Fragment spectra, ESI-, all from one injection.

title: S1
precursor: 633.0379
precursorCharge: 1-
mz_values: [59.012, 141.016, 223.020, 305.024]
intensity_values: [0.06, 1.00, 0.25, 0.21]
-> Reads as salt cluster ion (C16H24O16Na7-). Estimated probability 0.73. RT = 66 s CE 24.

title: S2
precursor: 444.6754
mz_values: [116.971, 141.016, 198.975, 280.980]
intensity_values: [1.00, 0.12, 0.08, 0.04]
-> Likely inorganic or metal-containing ion. Estimated probability 0.80. The spectrum may be mixed. RT = 64 s CE 24.

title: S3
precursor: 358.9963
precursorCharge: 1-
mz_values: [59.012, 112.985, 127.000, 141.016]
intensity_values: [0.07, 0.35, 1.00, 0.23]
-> Reads as salt cluster ion (C8H9O8F3Na3-). Estimated probability 0.96. RT = 66 s CE 24.

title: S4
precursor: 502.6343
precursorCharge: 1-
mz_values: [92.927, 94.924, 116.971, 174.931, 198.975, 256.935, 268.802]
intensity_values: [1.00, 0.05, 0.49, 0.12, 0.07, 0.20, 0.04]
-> Likely inorganic or metal-containing ion. Estimated probability 0.80. The spectrum may be mixed. RT = 64 s CE 24.

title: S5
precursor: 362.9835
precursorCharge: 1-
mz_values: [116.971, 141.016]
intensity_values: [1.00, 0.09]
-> Reads as salt cluster ion (C8H12O8ClNa4-). Estimated probability 0.97. RT = 64 s CE 24.

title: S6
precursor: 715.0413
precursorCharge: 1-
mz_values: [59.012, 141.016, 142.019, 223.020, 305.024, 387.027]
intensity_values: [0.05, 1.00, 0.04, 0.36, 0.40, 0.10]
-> Reads as salt cluster ion (C18H27O18Na8-). Estimated probability 0.56. RT = 67 s CE 24.

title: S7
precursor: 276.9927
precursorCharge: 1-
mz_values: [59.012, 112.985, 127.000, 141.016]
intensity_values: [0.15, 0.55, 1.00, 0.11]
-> Candidate ion formulas, none certain: C10H10ClO5S-, score 0.08. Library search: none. RT = 67 s CE 24.

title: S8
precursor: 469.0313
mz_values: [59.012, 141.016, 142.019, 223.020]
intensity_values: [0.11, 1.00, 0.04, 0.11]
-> Reads as salt cluster ion (C12H18O12Na5-). Estimated probability 0.92. RT = 64 s CE 24.

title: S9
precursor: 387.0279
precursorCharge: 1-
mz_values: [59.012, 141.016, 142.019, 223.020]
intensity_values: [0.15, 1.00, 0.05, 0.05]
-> Reads as salt cluster ion (C10H15O10Na4-). Estimated probability 0.86. RT = 64 s CE 24.

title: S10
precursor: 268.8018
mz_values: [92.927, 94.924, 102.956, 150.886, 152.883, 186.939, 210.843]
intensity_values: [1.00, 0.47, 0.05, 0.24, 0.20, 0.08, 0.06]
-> Likely inorganic or metal-containing ion. Estimated probability 0.80. RT = 63 s CE 24.

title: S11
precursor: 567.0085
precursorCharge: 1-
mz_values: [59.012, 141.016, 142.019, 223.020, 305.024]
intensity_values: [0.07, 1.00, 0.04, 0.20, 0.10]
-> Reads as salt cluster ion (C12H21O16PNa5-). Estimated probability 0.65. RT = 66 s CE 24.

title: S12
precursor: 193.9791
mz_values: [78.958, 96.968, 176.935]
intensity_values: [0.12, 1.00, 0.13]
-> Likely inorganic or metal-containing ion. Estimated probability 0.80. RT = 62 s CE 24.

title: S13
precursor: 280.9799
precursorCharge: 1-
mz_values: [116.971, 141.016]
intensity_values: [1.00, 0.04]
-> Reads as salt cluster ion (C6H9O6ClNa3-). Estimated probability 0.95. RT = 65 s CE 24.

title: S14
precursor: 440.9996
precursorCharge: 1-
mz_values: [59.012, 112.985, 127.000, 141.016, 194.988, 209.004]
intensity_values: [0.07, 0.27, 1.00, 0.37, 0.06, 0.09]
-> Reads as salt cluster ion (C10H12O10F3Na4-). Estimated probability 0.86. RT = 66 s CE 24.

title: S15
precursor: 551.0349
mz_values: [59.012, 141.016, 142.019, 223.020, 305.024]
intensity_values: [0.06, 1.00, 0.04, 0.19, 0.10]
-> Reads as salt cluster ion (C14H21O14Na6-). Estimated probability 0.94. RT = 65 s CE 24.

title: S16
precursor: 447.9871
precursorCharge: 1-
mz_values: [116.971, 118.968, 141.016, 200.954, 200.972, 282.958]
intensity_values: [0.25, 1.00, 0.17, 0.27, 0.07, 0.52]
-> Likely inorganic or metal-containing ion. Estimated probability 0.80. RT = 67 s CE 24.

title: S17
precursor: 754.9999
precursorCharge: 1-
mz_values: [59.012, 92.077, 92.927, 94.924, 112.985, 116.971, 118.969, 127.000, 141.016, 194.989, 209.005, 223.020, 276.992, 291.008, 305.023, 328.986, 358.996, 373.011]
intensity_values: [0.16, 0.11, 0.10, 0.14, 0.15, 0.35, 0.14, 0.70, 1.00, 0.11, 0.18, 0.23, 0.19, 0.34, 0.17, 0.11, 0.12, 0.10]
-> No confident formula. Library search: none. RT = 67 s CE 24.

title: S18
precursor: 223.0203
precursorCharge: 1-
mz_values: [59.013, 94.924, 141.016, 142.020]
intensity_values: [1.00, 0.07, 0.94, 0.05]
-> Reads as salt cluster ion (C6H9O6Na2-). Estimated probability 0.97. RT = 63 s CE 24.

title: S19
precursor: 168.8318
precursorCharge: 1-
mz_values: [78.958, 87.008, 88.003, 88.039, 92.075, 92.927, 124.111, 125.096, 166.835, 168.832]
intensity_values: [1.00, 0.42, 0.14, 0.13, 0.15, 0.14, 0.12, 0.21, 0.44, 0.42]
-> Likely inorganic or metal-containing ion. Estimated probability 0.80. RT = 63 s CE 24.

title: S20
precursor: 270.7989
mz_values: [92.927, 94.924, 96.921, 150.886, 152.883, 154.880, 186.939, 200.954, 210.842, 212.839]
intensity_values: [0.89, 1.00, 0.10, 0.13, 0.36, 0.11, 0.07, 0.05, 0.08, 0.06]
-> Likely inorganic or metal-containing ion. Estimated probability 0.80. RT = 63 s CE 24.

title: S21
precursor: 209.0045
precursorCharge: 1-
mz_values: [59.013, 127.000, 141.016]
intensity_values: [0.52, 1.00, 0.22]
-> Reads as salt cluster ion (C5H7O6Na2-). Estimated probability 0.97. RT = 65 s CE 24.

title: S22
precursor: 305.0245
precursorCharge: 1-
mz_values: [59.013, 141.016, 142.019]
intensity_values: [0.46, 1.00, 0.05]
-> Reads as salt cluster ion (C8H12O8Na3-). Estimated probability 0.97. RT = 64 s CE 24.

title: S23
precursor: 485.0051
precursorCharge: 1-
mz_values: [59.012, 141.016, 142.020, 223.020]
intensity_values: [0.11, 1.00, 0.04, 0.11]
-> Reads as salt cluster ion (C12H18O12Na4K-). Estimated probability 0.81. RT = 66 s CE 24.

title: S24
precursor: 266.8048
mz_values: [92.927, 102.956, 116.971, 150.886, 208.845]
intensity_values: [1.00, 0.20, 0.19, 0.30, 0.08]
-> Reads as salt cluster ion (Cl5Na4-). Estimated probability 0.96. RT = 64 s CE 24.

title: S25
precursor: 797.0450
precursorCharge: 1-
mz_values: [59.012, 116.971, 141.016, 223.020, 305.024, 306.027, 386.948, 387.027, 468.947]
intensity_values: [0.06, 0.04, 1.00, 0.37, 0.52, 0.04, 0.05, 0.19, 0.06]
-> Reads as salt cluster ion (C20H30O20Na9-). Estimated probability 0.82. RT = 65 s CE 24.

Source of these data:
Sample origin: Homo sapiens
MS platform: Thermo Q Exactive Orbitrap
Study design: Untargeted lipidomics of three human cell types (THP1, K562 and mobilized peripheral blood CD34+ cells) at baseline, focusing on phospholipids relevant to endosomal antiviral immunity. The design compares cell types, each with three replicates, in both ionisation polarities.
Sample metadata: genotype: IFITM3 overexpression; strain: K562; material: cultured cells; group: K562 Oe-IFITM3; chromatography: Reversed phase; ACQUITY UPLC HSS T3 (150 x 2.1mm,1.8um)
Data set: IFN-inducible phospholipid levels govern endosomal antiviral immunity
